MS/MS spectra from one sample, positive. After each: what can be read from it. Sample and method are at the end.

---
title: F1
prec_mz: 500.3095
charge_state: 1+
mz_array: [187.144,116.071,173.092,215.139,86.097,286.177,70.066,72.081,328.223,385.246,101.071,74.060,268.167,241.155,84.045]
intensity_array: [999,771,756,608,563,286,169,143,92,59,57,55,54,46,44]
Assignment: Best ion formula, uncertain: C23H42N5O7+. Eluted at 4.0 min.
Peak assignments: m/z 385.246 C18H33N4O5+; m/z 328.223 C16H30N3O4+; m/z 286.177 C13H24N3O4+; m/z 268.167 C13H22N3O3+; m/z 241.155 C12H21N2O3+; m/z 215.139 C10H19N2O3+; m/z 187.144 C9H19N2O2+; m/z 173.092 C7H13N2O3+; m/z 116.071 C5H10NO2+; m/z 101.071 C4H9N2O+; m/z 86.097 C5H12N+; m/z 84.045 C4H6NO+; m/z 74.060 C3H8NO+; m/z 72.081 C4H10N+; m/z 70.066 C4H8N+

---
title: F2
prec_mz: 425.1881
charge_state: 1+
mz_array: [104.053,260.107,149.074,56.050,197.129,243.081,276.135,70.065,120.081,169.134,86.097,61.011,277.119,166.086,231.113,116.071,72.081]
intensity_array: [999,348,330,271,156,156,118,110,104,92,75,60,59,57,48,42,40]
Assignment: Fragments with one fitting formula: 169.134 C9H17N2O+, 120.081 C8H10N+, 86.097 C5H12N+, 70.065 C4H8N+, 56.050 C3H6N+. Eluted at 4.0 min.

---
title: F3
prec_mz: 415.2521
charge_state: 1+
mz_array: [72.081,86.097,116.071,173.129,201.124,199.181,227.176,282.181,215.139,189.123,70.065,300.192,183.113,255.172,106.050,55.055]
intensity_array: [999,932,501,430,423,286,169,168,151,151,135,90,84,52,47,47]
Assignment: Fragments with one fitting formula: 173.129 C8H17N2O2+, 116.071 C5H10NO2+, 86.097 C5H12N+, 72.081 C4H10N+, 70.065 C4H8N+. Eluted at 4.0 min.

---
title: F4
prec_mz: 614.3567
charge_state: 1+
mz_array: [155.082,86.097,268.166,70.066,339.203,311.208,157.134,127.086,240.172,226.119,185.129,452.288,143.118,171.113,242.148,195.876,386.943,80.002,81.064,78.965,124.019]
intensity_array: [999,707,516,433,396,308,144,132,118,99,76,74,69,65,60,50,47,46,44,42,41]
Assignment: Best ion formula, uncertain: C32H48N5O7+. Eluted at 4.0 min.
Peak assignments: m/z 452.288 C22H38N5O5+; m/z 339.203 C16H27N4O4+; m/z 311.208 C15H27N4O3+; m/z 268.166 C13H22N3O3+; m/z 240.172 C12H22N3O2+; m/z 226.119 C10H16N3O3+; m/z 185.129 C9H17N2O2+; m/z 171.113 C8H15N2O2+; m/z 157.134 C8H17N2O+; m/z 155.082 C7H11N2O2+; m/z 143.118 C7H15N2O+; m/z 127.086 C6H11N2O+; m/z 86.097 C5H12N+; m/z 70.066 C4H8N+

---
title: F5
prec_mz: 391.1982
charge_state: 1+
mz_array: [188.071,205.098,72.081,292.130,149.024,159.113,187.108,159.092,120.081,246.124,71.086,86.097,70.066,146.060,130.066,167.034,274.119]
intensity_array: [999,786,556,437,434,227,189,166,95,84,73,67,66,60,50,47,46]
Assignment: Tentatively CC(C)C(NC(=O)C(N)CO)C(=O)NC(Cc1c[nH]c2ccccc12)C(=O)O or a related isomer (C19H26N4O5, [M+H]+). Eluted at 4.0 min.
Candidates for C19H26N4O5 [M+H]+, with the chance of each: 0.21 CC(C)C(N)C(=O)NC(CO)C(=O)NC(Cc1c[nH]c2ccccc12)C(=O)O; 0.03 CC(C)C(NC(=O)C(N)CO)C(=O)NC(Cc1c[nH]c2ccccc12)C(=O)O; 0.76 other
Peak assignments: m/z 292.130 C14H18N3O4+ (C5H9NO lost); m/z 274.119 C14H16N3O3+; m/z 246.124 C13H16N3O2+; m/z 205.098 C11H13N2O2+; m/z 188.071 C11H10NO2+; m/z 187.108 C8H15N2O3+; m/z 167.034 C8H7O4+; m/z 159.113 C7H15N2O2+; m/z 159.092 C10H11N2+; m/z 149.024 C8H5O3+; m/z 146.060 C9H8NO+; m/z 130.066 C9H8N+; m/z 120.081 C8H10N+; m/z 86.097 C5H12N+; m/z 72.081 C4H10N+; m/z 71.086 C5H11+; m/z 70.066 C4H8N+

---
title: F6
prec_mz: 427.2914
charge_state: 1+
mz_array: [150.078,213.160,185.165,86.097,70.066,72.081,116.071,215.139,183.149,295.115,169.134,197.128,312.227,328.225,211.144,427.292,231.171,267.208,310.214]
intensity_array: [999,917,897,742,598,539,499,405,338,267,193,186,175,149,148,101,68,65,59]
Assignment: Ion C21H39N4O5+, likely [M+H]+ of C21H38N4O5; structure open. Eluted at 4.0 min.
Candidates for C21H38N4O5 [M+H]+, with the chance of each: 0.09 CC(C)CC(NC(=O)C(N)C(C)C)C(=O)NC(C(=O)N1CCCC1C(=O)O)C(C)C (in silico); 0.03 CCC(C)C(NC(=O)C(N)C(C)C)C(=O)NC(C(=O)N1CCCC1C(=O)O)C(C)C (in silico); 0.88 other
Peak assignments: m/z 427.292 C21H39N4O5+ precursor; m/z 310.214 C16H28N3O3+; m/z 267.208 C15H27N2O2+; m/z 231.171 C11H23N2O3+; m/z 215.139 C10H19N2O3+; m/z 213.160 C11H21N2O2+; m/z 211.144 C11H19N2O2+; m/z 197.128 C10H17N2O2+; m/z 185.165 C10H21N2O+; m/z 183.149 C10H19N2O+; m/z 169.134 C9H17N2O+; m/z 116.071 C5H10NO2+; m/z 86.097 C5H12N+; m/z 72.081 C4H10N+; m/z 70.066 C4H8N+

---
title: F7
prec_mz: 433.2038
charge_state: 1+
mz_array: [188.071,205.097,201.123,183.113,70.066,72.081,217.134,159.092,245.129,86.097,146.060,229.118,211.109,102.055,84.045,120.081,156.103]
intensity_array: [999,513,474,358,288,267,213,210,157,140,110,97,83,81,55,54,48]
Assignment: Fragments with one fitting formula: 159.092 C10H11N2+, 120.081 C8H10N+, 102.055 C4H8NO2+, 86.097 C5H12N+, 84.045 C4H6NO+, 72.081 C4H10N+, 70.066 C4H8N+. Eluted at 4.0 min.

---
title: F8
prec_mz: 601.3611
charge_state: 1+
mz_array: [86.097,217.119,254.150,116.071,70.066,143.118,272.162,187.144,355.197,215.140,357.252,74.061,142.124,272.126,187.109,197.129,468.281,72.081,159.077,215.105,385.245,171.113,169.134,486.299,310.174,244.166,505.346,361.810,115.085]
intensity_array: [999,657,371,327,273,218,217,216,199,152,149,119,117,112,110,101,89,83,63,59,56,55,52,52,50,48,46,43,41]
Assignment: Fragments with one fitting formula: 171.113 C8H15N2O2+, 169.134 C9H17N2O+, 159.077 C6H11N2O3+, 143.118 C7H15N2O+, 116.071 C5H10NO2+, 86.097 C5H12N+, 74.061 C3H8NO+, 72.081 C4H10N+, 70.066 C4H8N+. Eluted at 4.2 min.

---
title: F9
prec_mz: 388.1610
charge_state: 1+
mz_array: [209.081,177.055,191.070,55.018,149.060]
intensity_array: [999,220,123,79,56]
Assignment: Tentatively sinapaldehyde glucoside, COc1cc(C=CC=O)cc(OC)c1OC1OC(CO)C(O)C(O)C1O or a related isomer (C17H22O9, [M+NH4]+). Class: Organooxygen compounds. Eluted at 4.3 min.
Candidates for C17H22O9 [M+NH4]+, with the chance of each: 0.57 sinapaldehyde glucoside, COc1cc(C=CC=O)cc(OC)c1OC1OC(CO)C(O)C(O)C1O; 0.43 other
Peak assignments: m/z 209.081 C11H13O4+; m/z 191.070 C11H11O3+; m/z 177.055 C10H9O3+; m/z 149.060 C9H9O2+; m/z 55.018 C3H3O+

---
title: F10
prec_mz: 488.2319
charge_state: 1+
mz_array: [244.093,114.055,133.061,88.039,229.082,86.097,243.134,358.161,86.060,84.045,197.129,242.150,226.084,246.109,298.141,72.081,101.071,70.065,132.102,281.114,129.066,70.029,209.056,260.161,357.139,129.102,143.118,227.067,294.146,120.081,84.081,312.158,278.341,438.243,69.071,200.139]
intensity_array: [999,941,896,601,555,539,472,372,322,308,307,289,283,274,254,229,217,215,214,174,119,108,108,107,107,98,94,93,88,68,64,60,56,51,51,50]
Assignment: Fragments with one fitting formula: 143.118 C7H15N2O+, 132.102 C6H14NO2+, 129.102 C6H13N2O+, 129.066 C5H9N2O2+, 120.081 C8H10N+, 114.055 C5H8NO2+, 101.071 C4H9N2O+, 88.039 C3H6NO2+, 86.097 C5H12N+, 86.060 C4H8NO+, 84.081 C5H10N+, 84.045 C4H6NO+, 72.081 C4H10N+, 70.065 C4H8N+, 70.029 C3H4NO+. Eluted at 4.3 min.

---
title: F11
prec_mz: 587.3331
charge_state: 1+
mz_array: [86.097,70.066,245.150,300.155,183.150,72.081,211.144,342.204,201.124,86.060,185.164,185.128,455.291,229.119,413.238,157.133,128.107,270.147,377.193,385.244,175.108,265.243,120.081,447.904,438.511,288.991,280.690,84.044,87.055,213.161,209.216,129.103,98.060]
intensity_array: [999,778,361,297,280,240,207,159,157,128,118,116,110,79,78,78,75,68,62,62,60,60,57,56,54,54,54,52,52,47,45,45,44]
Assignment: Neutral losses: C5H8O4 to 455.291. Fragments with one fitting formula: 128.107 C7H14NO+, 120.081 C8H10N+, 87.055 C3H7N2O+, 86.097 C5H12N+, 86.060 C4H8NO+, 84.044 C4H6NO+, 72.081 C4H10N+, 70.066 C4H8N+. Eluted at 4.3 min.

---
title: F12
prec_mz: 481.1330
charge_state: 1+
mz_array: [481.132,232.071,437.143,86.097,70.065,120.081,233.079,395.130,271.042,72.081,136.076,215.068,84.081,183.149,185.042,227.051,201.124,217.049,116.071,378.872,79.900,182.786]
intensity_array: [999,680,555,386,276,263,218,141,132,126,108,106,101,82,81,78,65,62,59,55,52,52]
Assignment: Neutral losses: CO2 to 437.143. Fragments with one fitting formula: 136.076 C8H10NO+, 120.081 C8H10N+, 116.071 C5H10NO2+, 86.097 C5H12N+, 84.081 C5H10N+, 72.081 C4H10N+, 70.065 C4H8N+. Eluted at 4.4 min.

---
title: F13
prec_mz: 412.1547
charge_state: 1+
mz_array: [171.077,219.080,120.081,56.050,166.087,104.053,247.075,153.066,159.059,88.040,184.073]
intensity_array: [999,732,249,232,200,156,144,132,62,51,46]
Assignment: Ion C18H26N3O6S+, likely [M+H]+ of C18H25N3O6S; structure open. Eluted at 4.4 min.
Candidates for C18H25N3O6S [M+H]+, with the chance of each: 0.32 Met-Asp-Phe, CSCCC(N)C(=O)NC(CC(=O)O)C(=O)NC(Cc1ccccc1)C(=O)O; 0.22 Asp-Met-Phe, CSCCC(NC(=O)C(N)CC(=O)O)C(=O)NC(Cc1ccccc1)C(=O)O; 0.03 CSCCC(NC(=O)C(CO)NC=O)C(=O)NC(Cc1ccccc1)C(=O)O (in silico); 0.43 other
Peak assignments: m/z 171.077 C7H11N2O3+; m/z 166.087 C9H12NO2+; m/z 159.059 C6H11N2OS+; m/z 153.066 C7H9N2O2+; m/z 120.081 C8H10N+; m/z 104.053 C4H10NS+; m/z 88.040 C3H6NO2+; m/z 56.050 C3H6N+

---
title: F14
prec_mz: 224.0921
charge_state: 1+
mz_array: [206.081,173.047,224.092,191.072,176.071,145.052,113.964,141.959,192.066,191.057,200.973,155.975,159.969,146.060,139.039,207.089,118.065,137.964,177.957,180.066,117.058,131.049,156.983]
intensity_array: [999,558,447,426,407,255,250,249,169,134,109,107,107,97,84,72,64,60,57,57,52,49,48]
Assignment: Ion C11H14NO4+, likely [M+H]+ of C11H13NO4; structure open. Eluted at 4.4 min.
Peak assignments: m/z 224.092 C11H14NO4+ precursor; m/z 206.081 C11H12NO3+ (H2O lost); m/z 192.066 C10H10NO3+ (CH4O lost); m/z 191.057 C10H9NO3+•; m/z 180.066 C9H10NO3+ (C2H4O lost); m/z 176.071 C10H10NO2+ (CH4O2 lost); m/z 173.047 C10H7NO2+•; m/z 146.060 C9H8NO+ (C2H6O3 lost); m/z 145.052 C9H7NO+•; m/z 139.039 C7H7O3+ (C4H7NO lost); m/z 131.049 C9H7O+ (C2H7NO3 lost); m/z 118.065 C8H8N+

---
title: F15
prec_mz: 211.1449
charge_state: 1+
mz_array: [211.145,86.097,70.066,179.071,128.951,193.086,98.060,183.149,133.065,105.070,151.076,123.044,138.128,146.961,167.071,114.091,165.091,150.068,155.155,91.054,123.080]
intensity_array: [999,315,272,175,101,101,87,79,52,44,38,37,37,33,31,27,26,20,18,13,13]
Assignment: Tentatively Cyclo(proline-leucine), CC(C)CC1NC(=O)C2CCCN2C1=O or a related isomer (C11H18N2O2, [M+H]+). Eluted at 4.4 min.
Candidates for C11H18N2O2 [M+H]+, with the chance of each: 0.45 Cyclo(proline-leucine), CC(C)CC1NC(=O)C2CCCN2C1=O; 0.55 other
Peak assignments: m/z 211.145 C11H19N2O2+ precursor; m/z 183.149 C10H19N2O+ (CO lost); m/z 165.091 C10H13O2+ (CH6N2 lost); m/z 155.155 C9H19N2+ (C2O2 lost); m/z 151.076 C9H11O2+ (C2H8N2 lost); m/z 138.128 C9H16N+ (C2H3NO2 lost); m/z 133.065 C9H9O+ (C2H10N2O lost); m/z 123.080 C8H11O+ (C3H8N2O lost); m/z 123.044 C7H7O2+ (C4H12N2 lost); m/z 114.091 C6H12NO+ (C5H7NO lost); m/z 105.070 C8H9+; m/z 98.060 C5H8NO+; m/z 91.054 C7H7+; m/z 86.097 C5H12N+; m/z 70.066 C4H8N+

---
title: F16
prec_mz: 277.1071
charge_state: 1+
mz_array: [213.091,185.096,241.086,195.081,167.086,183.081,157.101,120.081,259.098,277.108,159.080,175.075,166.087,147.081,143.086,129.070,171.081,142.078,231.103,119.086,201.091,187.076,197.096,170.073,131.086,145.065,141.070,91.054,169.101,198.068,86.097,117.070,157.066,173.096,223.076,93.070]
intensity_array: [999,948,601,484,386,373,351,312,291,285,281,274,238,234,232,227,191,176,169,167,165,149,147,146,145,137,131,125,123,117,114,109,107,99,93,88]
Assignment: Neutral losses: H2O to 259.098, 2 H2O to 241.086, CH2O2 + H2O to 213.091, C5H8O4 to 145.065. Fragments with one fitting formula: 169.101 C13H13+, 166.087 C9H12NO2+, 157.101 C12H13+, 143.086 C11H11+, 141.070 C11H9+, 131.086 C10H11+, 129.070 C10H9+, 120.081 C8H10N+, 119.086 C9H11+, 117.070 C9H9+, 93.070 C7H9+, 91.054 C7H7+, 86.097 C5H12N+. Eluted at 4.5 min.

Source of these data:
MS platform: Q Exactive
Material: Lettuce
Extract: methanol-water 1:1
Method: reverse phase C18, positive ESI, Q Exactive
Data set: Burger ingredients common human diet
Accession: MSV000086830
